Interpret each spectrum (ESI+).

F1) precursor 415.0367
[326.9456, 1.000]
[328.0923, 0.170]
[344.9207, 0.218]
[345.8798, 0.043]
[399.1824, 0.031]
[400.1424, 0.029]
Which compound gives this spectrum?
Likely inorganic or metal-containing ion. Observed at 3329 s.

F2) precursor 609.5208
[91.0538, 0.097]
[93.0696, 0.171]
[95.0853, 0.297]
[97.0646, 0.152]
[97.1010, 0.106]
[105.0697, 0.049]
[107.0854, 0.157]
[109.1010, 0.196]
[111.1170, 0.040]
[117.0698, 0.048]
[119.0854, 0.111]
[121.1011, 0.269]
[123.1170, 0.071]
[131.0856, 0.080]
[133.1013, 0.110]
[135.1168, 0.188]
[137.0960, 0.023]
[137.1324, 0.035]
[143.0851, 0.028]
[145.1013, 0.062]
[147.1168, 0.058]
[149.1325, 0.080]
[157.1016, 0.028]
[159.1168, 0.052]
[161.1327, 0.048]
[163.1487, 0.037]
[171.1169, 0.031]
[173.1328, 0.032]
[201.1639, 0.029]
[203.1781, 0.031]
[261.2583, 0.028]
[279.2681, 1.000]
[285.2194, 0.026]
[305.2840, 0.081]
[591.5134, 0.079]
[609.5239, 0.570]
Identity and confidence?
Formula candidates: C36H69N2O5+ (score 0.49, explains 96%). Small ions: 159.1168 C12H15+, 149.1325 C11H17+, 147.1168 C11H15+, 145.1013 C11H13+, 135.1168 C10H15+, 133.1013 C10H13+, 131.0856 C10H11+, 123.1170 C9H15+, 121.1011 C9H13+, 119.0854 C9H11+, 109.1010 C8H13+, 107.0854 C8H11+, 97.1010 C7H13+, 97.0646 C6H9O+, 95.0853 C7H11+, 93.0696 C7H9+, 91.0538 C7H7+. Observed at 3341 s.

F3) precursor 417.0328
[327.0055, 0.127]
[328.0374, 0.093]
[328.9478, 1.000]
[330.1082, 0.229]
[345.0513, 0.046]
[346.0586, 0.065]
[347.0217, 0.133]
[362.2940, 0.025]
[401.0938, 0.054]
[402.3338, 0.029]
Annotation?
Likely inorganic or metal-containing ion. This scan alone may not settle the call. Observed at 3335 s.

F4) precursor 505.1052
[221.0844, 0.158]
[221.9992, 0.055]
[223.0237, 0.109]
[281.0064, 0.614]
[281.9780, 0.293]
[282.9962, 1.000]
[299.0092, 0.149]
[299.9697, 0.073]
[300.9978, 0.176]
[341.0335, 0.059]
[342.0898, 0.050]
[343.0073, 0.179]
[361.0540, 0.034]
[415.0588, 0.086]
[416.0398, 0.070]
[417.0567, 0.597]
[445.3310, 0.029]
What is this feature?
Likely siloxane background ion. This scan alone may not settle the call. Observed at 3336 s.

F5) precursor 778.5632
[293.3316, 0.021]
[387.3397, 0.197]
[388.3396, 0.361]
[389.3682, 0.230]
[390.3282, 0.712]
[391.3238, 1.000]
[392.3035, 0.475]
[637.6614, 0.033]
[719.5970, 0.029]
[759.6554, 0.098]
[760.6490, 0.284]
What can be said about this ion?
Ion formula probably C45H79NO7P+. The selected precursor is its M+2 isotope peak. Observed at 3364 s.

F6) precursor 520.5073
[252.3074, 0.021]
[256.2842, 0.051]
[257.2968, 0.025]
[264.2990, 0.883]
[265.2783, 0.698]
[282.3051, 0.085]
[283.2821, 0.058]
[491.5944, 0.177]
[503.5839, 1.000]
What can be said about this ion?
Ion formula C34H66NO2+; adduct and structure open. This scan alone may not settle the call. Some main peaks are unassigned, so the spectrum may be mixed. Observed at 3360 s.

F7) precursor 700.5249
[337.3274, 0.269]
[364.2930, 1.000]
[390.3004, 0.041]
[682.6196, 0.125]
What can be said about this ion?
Ion formula C39H75NO7P+; adduct and structure open. This scan alone may not settle the call. Some main peaks are unassigned, so the spectrum may be mixed. Observed at 3340 s.

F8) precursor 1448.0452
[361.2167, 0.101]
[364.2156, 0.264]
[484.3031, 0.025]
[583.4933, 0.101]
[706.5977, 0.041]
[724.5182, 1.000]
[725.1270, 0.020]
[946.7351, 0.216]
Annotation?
Ion formula probably C82H149N2O14P2+. This ion alone may not settle the call. Some main peaks are unassigned, so the spectrum may be mixed. Observed at 3322 s.

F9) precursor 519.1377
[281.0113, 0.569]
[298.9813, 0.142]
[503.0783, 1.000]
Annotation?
Likely siloxane background ion. This scan alone may not settle the call. Observed at 3333 s.

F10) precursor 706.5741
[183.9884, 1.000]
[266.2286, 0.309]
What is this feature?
Ion formula probably C39H81NO7P+. This scan alone may not settle the call. Observed at 3337 s.

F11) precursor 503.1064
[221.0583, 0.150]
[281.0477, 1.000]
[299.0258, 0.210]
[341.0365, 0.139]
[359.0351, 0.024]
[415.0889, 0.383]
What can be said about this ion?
Likely siloxane background ion. This scan alone may not settle the call. Observed at 3330 s.

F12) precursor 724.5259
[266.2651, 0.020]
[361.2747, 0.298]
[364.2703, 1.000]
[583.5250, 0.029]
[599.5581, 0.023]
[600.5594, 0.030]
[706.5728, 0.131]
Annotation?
Ion formula probably C41H75NO7P+. Observed at 3359 s.

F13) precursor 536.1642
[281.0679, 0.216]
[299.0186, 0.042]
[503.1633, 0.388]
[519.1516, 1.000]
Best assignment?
Likely siloxane background ion. This scan alone may not settle the call. Observed at 3325 s.

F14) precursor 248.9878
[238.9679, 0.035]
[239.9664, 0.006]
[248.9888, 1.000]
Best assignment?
Likely inorganic or metal-containing ion. Observed at 3333 s.

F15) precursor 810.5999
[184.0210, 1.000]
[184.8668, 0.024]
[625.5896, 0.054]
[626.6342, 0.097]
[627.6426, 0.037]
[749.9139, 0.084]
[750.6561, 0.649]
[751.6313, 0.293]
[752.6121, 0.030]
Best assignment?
Ion formula probably C46H85NO8P+. Observed at 3346 s.

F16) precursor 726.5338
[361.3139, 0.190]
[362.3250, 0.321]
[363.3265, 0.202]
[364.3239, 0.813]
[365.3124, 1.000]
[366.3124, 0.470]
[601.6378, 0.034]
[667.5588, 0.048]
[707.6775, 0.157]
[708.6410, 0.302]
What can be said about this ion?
Ion formula probably C41H75NO7P+. The selected precursor is its M+2 isotope peak. Observed at 3320 s.

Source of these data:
Organism: Homo sapiens
Mass spectrometer: LTQ Orbitrap Velos
Study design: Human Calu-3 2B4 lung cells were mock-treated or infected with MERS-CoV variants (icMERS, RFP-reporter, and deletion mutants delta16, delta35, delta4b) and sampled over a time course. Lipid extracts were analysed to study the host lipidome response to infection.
Sample: method: lipidomics, positive mode; treatment: MERS-CoV delta35 mutant infection; material: Calu-3 2B4 cells; time: 7 hours
Project: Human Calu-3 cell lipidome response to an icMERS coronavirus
